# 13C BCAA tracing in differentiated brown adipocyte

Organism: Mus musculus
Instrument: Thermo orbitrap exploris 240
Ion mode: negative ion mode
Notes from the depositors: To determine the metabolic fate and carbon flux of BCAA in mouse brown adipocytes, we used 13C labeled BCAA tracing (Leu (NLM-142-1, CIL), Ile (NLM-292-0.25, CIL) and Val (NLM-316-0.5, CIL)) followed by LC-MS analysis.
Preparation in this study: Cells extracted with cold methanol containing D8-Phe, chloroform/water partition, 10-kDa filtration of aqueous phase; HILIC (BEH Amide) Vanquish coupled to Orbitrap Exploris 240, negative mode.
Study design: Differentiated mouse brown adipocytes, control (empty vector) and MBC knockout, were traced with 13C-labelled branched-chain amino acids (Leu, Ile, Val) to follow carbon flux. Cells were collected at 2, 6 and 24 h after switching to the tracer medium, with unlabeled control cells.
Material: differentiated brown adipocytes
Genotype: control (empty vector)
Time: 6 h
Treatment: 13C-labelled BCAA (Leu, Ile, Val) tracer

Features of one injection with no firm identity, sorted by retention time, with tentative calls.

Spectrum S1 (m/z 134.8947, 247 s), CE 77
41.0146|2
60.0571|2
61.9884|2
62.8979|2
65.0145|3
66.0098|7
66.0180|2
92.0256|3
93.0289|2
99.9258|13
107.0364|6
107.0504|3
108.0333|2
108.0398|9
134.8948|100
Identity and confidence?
No confident match or formula. The spectrum may be mixed.

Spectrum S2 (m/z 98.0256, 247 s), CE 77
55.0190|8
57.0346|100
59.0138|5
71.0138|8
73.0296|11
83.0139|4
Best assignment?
Small ions: 71.0138 C3H3O2-, 55.0190 C3H3O-.

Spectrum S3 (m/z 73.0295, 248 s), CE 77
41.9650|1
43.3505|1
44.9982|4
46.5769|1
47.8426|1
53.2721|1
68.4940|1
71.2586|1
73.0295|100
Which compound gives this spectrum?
Composition C3H5O2-; not identified further. A better scan would help confirm this.

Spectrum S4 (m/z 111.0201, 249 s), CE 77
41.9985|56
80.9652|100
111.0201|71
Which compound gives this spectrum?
Likely formula C4H4N2O2 ([M-H]-, ion C4H3N2O2-).

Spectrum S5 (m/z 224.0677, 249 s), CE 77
59.0141|11 (C2H3O2-)
61.9883|53
74.0248|18 (C2H4NO2-)
78.9591|100
97.0407|16 (C4H5N2O-)
99.0564|40 (C4H7N2O-)
113.0306|13
113.0356|98 (C4H5N2O2-)
123.9022|14
125.8998|17
137.0722|23 (C7H9N2O- (loss of C2HNO3))
138.9115|22
149.0357|10 (C7H5N2O2- (loss of C2H5NO2))
152.9960|69
153.0672|17 (C7H9N2O2- (loss of C2HNO2))
162.0675|20 (C8H8N3O- (loss of CH2O3))
171.0066|22
180.0782|27 (C8H10N3O2- (loss of CO2))
Best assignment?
Composition C9H10N3O4-; not identified further. Class: Carboxylic acids and derivatives. A better scan would help confirm this.

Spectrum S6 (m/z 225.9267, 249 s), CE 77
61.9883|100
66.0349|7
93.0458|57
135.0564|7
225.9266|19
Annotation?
Unassigned. The spectrum may be mixed.

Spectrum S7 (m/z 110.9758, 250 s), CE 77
41.9985|25
80.9652|100 (HO3S- (loss of CH2O))
110.9757|7 (CH3O4S- (precursor))
Annotation?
Likely Hydroxymethanesulfonic acid, O=S(=O)(O)CO (CH4O4S, [M-H]-).
Structure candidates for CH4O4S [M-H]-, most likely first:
  78% Hydroxymethanesulfonic acid, O=S(=O)(O)CO
  22% not listed

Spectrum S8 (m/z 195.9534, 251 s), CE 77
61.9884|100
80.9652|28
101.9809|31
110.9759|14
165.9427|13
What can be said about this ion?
Reads as inorganic or metal-containing ion.
